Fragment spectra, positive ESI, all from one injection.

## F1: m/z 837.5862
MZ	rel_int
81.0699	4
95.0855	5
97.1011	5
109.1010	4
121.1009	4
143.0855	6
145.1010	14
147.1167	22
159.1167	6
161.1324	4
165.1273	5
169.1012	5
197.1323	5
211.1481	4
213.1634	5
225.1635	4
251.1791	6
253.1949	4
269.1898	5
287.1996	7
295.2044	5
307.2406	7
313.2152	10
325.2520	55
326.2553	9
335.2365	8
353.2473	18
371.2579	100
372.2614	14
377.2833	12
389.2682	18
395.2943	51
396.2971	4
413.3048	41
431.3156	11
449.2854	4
Ion C51H81O9+, likely [M+H]+ of C51H80O9; structure open. (p = 0.70). Observed at 5.5 min.

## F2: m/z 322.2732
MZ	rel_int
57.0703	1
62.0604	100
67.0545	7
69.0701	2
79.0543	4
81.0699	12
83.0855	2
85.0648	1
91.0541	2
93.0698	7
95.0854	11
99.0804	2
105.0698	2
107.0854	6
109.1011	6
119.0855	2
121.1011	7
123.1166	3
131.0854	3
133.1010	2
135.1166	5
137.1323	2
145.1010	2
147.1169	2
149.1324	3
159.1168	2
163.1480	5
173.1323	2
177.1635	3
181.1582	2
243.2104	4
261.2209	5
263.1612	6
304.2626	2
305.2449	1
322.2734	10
Tentatively the lipid NAE 18:3 (C20H35NO2, [M+H]+). (p = 0.98). Observed at 5.5 min.

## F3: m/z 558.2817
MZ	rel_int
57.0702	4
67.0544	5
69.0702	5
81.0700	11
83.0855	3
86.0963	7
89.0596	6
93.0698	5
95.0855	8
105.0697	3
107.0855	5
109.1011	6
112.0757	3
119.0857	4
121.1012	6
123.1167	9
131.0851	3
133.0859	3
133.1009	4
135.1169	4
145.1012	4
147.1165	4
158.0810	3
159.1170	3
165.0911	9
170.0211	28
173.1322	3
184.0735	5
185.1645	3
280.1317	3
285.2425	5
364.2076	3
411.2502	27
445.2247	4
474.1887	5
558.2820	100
Fragments with one fitting formula: 123.1167 C9H15+, 95.0855 C7H11+, 89.0596 C4H9O2+, 86.0963 C5H12N+, 81.0700 C6H9+. Possible markers: 89.0596 (polyethylene glycol unit). Candidate ion formulas, none certain: C27H45NO9P+ (score 0.50, explains 96%). If right, neutral C27H44NO9P, [M+H]+. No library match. Observed at 5.5 min.

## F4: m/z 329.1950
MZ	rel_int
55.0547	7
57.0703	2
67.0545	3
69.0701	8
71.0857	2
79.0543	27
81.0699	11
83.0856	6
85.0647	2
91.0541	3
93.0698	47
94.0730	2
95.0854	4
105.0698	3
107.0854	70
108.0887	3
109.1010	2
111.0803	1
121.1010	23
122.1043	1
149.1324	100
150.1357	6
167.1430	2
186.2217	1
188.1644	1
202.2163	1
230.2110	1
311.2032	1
Precursor loses C6H12O6 to 149.1324. Ion C17H29O6+, likely [M+H]+ of C17H28O6; structure open. (p = 0.88). Observed at 5.5 min.

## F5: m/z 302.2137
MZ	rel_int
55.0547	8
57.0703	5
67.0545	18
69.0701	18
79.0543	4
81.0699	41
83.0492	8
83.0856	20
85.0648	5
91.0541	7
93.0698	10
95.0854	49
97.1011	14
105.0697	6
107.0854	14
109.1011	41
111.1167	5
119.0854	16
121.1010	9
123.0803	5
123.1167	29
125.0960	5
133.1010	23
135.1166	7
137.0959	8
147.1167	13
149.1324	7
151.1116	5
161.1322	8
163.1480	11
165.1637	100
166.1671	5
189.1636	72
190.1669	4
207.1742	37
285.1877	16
Precursor loses NH3 to 285.1877. Ion formula probably C16H32NO2S+. (p = 0.81). Observed at 5.5 min.

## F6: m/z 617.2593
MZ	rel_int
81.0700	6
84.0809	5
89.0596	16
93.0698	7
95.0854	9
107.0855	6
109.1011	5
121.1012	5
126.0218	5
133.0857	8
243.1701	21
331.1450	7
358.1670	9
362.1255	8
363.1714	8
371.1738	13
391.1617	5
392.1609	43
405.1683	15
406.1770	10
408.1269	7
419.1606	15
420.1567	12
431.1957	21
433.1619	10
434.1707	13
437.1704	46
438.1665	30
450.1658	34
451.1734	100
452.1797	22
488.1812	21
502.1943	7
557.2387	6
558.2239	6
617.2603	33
Fragments with one fitting formula: 107.0855 C8H11+, 95.0854 C7H11+, 93.0698 C7H9+, 89.0596 C4H9O2+, 81.0700 C6H9+. Possible markers: 89.0596 (polyethylene glycol unit). Candidate ion formulas, none certain: C33H37N4O8+ (score 0.14, explains 100%). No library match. Observed at 5.5 min.

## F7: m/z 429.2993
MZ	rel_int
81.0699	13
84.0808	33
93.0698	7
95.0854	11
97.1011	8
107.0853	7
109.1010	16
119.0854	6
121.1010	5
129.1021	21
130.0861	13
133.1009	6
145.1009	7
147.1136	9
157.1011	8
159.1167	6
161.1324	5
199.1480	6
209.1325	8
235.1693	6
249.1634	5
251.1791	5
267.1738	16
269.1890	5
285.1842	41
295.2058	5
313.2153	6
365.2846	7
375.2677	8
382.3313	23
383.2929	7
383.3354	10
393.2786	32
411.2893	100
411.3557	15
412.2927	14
Precursor loses H2O to 411.2893, 2 H2O to 393.2786. Fragments with one fitting formula: 130.0861 C6H12NO2+, 109.1010 C8H13+, 95.0854 C7H11+, 84.0808 C5H10N+, 81.0699 C6H9+. Possible markers: 84.0808 (lysine or pipecolate immonium). No formula scored well. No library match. Observed at 5.5 min.

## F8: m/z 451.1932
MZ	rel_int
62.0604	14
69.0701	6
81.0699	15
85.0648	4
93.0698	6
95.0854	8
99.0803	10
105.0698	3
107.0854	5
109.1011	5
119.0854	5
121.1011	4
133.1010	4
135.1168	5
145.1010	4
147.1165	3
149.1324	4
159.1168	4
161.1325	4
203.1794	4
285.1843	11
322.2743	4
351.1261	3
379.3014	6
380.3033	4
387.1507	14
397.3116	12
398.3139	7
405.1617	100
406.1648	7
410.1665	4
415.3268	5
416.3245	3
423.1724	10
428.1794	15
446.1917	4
Fragments with one fitting formula: 99.0803 C6H11O+, 95.0854 C7H11+, 93.0698 C7H9+, 81.0699 C6H9+, 62.0604 C2H8NO+. No formula scored well. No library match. Observed at 5.5 min.

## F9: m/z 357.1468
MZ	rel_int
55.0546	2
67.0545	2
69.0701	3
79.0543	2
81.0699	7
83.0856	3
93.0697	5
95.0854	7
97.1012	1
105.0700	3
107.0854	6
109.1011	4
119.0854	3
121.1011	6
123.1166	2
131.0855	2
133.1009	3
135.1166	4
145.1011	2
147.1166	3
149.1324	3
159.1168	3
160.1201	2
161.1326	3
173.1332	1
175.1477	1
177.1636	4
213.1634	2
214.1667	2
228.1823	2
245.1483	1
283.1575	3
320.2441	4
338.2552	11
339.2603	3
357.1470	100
Fragments with one fitting formula: 109.1011 C8H13+, 107.0854 C8H11+, 95.0854 C7H11+, 93.0697 C7H9+, 81.0699 C6H9+. No formula scored well. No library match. Observed at 5.6 min.

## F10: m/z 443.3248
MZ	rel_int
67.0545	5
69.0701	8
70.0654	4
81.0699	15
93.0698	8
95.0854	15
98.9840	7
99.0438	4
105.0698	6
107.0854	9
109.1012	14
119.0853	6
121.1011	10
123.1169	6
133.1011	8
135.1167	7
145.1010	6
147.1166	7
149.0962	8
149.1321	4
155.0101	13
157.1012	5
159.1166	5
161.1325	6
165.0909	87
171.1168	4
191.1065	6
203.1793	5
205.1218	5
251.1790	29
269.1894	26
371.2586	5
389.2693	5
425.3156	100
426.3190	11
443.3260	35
Precursor loses H2O to 425.3156. Ion C27H43N2O3+, likely [M+H]+ of C27H42N2O3; structure open. (p = 0.70). Observed at 5.6 min.

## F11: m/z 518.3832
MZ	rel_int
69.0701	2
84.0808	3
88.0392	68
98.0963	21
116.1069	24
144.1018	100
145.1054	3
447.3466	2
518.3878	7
Ion formula probably C31H52NO5+. (p = 0.51). Observed at 5.6 min.

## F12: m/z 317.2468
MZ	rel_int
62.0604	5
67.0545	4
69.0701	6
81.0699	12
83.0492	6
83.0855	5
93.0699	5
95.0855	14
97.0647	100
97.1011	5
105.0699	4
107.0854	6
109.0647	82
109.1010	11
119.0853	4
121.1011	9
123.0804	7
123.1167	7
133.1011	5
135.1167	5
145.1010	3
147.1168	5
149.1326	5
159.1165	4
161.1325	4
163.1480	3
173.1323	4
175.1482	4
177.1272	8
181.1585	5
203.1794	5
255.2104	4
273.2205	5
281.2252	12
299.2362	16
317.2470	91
Precursor loses H2O to 299.2362, 2 H2O to 281.2252. Tentatively 20-hydroxypregn-4-en-3-one, CC(O)C1CCC2C3CCC4=CC(=O)CCC4(C)C3CCC12C (C21H32O2, [M+H]+). Likely class: Steroids and steroid derivatives. (p = 0.56). Observed at 5.6 min.
Ranked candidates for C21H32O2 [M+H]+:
- 20-hydroxypregn-4-en-3-one, CC(O)C1CCC2C3CCC4=CC(=O)CCC4(C)C3CCC12C: 0.56
- Calusterone, CC1CC2=CC(=O)CCC2(C)C2CCC3(C)C(CCC3(C)O)C12: 0.07
- CC1CC2=CC(=O)CCC2(C)C2CCC3(C)C(O)CCC3C12C: 0.04
- not listed: 0.33

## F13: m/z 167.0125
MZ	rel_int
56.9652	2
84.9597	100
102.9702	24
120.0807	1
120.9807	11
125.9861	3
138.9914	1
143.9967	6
Reads as inorganic or metal-containing ion. (p = 0.80). Observed at 5.6 min.

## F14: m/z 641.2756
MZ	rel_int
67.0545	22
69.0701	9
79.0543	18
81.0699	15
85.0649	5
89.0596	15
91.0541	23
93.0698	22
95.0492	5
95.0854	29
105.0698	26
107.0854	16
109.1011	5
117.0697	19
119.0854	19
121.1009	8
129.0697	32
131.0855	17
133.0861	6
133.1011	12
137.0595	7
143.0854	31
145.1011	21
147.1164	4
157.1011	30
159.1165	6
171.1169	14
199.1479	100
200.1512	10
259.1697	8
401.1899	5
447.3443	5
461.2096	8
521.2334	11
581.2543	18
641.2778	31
Precursor loses C2H4O2 to 581.2543. Fragments with one fitting formula: 157.1011 C12H13+, 143.0854 C11H11+, 129.0697 C10H9+, 105.0698 C8H9+, 95.0854 C7H11+. Candidate ion formulas, none certain: C26H45N2O16+ (score 0.45, explains 100%). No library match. Observed at 5.6 min.

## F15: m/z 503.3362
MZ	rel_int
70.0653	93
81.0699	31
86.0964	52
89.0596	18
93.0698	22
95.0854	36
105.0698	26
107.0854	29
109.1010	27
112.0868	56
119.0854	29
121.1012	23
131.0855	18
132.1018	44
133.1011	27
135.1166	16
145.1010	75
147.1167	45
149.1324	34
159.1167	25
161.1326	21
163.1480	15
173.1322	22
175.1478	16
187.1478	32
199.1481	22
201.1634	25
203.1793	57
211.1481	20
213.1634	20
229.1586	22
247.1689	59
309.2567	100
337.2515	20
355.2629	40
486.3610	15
Fragments with one fitting formula: 147.1167 C11H15+, 145.1010 C11H13+, 112.0868 C5H10N3+, 86.0964 C5H12N+, 70.0653 C4H8N+. Possible markers: 86.0964 (leucine or isoleucine immonium), 70.0653 (proline immonium). No formula scored well. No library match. Observed at 5.6 min.

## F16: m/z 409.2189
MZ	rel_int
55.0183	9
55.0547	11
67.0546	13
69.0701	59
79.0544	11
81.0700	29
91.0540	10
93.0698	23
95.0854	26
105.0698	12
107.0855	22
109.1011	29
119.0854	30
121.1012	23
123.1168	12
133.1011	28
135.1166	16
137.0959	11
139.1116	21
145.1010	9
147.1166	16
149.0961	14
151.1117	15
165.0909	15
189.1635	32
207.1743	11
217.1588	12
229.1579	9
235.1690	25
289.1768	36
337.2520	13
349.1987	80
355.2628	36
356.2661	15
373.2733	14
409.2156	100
Precursor loses C2H4O2 to 349.1987. Fragments with one fitting formula: 133.1011 C10H13+, 119.0854 C9H11+, 109.1011 C8H13+, 81.0700 C6H9+, 69.0701 C5H9+. No formula scored well. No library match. Observed at 5.6 min.

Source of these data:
Species: Homo sapiens
Instrument: Q Exactive
Study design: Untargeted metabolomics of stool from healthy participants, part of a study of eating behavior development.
Sample metadata: method: C18 RP-UHPLC, Q Exactive, positive mode; extract: ethanol-water (9:1); material: stool; clinical group: healthy
Data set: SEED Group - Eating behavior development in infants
Keywords: Metabolomics
